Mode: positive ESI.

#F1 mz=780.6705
780.6707 100 C47H90NO7+ precursor
664.5920 23 C41H78NO5+
629.5513 14
264.2697 13 C18H34N+
721.4778 6
587.0519 6
600.6074 6 C41H78NO+
339.2903 5 C21H39O3+
647.5601 5 C41H75O5+
597.4864 4
365.3064 4 C23H41O3+
737.5470 3
618.6202 3 C41H80NO2+
367.3217 3 C23H43O3+
337.2742 2 C21H37O3+
602.6231 2 C41H80NO+
739.5279 2
250.2542 1 C17H32N+
575.5071 1 C37H67O4+
639.5714 1
361.2765 1
588.6089 1 C40H78NO+
184.0733 1
282.2783 1
252.2681 1
Result: C47H90NO7+; most likely C47H91NO8 as [M+H-H2O]+. No structure assigned. This scan alone may not settle the call. Retention 489 s.

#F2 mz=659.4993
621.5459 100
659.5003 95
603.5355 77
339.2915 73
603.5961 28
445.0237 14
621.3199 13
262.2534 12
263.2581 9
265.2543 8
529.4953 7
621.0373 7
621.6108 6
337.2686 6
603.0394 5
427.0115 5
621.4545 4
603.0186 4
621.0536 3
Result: Composition C39H72KO5+; not identified further. This ion alone may not settle the call. Retention 483 s.

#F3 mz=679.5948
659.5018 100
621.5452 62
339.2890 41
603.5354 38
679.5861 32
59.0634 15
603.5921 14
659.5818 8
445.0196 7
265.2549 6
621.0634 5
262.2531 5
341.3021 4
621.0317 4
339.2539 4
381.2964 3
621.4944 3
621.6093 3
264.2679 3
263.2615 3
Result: Likely inorganic or metal-containing ion. Retention 483 s.

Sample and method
Sample origin: Mus musculus
Sample: method: QTOF positive mode; treatment: Mediterranean diet (maternal); time: 10.1 months of age; material: plasma
Title: Metabolomics Workbench ST000779 - GNPS - Lipidomics pilot project for mice exposure to bisphenol A and high fat diets
